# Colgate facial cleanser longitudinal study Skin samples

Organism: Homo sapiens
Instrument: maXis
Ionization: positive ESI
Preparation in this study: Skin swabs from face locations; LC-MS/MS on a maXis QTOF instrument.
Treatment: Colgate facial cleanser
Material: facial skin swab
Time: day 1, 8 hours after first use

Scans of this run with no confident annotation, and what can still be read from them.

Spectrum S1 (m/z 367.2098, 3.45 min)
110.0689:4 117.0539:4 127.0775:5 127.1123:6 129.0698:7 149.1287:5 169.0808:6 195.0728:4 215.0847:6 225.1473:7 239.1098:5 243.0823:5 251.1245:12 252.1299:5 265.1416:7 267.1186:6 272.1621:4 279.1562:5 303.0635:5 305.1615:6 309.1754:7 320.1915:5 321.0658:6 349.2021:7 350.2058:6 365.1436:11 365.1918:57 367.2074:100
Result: Tentative composition C18H32NaO6+. This scan alone may not settle the call.

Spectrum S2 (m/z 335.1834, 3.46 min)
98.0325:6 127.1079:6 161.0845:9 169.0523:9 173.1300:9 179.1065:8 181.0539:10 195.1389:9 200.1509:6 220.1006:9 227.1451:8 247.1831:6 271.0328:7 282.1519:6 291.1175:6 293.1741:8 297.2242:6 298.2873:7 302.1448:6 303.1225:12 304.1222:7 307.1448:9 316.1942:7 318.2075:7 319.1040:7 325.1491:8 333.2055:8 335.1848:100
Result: Tentative composition C19H27O5+. This scan alone may not settle the call.

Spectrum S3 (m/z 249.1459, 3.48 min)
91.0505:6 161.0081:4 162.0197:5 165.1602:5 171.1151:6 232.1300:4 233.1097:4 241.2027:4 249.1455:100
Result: Tentative composition C13H22NaO3+.

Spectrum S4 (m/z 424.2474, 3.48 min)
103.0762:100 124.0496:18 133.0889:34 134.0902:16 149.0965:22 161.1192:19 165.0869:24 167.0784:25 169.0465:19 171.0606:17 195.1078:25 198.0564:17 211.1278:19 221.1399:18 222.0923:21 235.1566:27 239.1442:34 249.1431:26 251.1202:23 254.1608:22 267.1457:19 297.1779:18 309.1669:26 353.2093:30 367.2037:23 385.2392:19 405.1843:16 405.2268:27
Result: By mass alone: 149.0965 C10H13O+, 103.0762 C5H11O2+.

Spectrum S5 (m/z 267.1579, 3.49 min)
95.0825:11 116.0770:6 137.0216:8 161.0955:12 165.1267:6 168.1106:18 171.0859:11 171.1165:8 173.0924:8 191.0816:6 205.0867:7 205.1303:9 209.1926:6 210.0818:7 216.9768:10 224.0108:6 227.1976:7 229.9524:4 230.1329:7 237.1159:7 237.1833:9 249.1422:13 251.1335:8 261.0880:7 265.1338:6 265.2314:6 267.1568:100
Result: Tentative composition C15H23O4+.

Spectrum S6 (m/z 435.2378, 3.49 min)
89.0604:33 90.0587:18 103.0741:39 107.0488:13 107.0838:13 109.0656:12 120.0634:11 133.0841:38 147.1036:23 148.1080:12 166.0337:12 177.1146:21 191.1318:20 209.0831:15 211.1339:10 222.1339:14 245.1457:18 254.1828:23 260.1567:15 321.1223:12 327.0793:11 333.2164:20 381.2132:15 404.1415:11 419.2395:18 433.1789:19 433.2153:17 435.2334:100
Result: By mass alone: 109.0656 C7H9O+, 89.0604 C4H9O2+. Often a marker: 89.0604 (polyethylene glycol unit); isomers are possible.

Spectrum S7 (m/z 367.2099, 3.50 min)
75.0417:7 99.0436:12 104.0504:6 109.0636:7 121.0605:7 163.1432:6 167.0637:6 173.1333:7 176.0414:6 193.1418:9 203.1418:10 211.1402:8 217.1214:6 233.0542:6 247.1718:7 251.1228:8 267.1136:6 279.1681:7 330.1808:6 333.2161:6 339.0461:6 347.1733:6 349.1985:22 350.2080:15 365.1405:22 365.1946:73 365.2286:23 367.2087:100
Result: Tentative composition C18H32NaO6+. This scan alone may not settle the call.

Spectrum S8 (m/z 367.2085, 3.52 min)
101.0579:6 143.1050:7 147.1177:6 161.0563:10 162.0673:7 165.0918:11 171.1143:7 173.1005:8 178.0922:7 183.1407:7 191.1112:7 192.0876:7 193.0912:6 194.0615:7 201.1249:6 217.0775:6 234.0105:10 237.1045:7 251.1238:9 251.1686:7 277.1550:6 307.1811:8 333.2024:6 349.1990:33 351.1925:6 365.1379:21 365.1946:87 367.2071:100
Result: Tentative composition C20H31O6+. This scan alone may not settle the call.
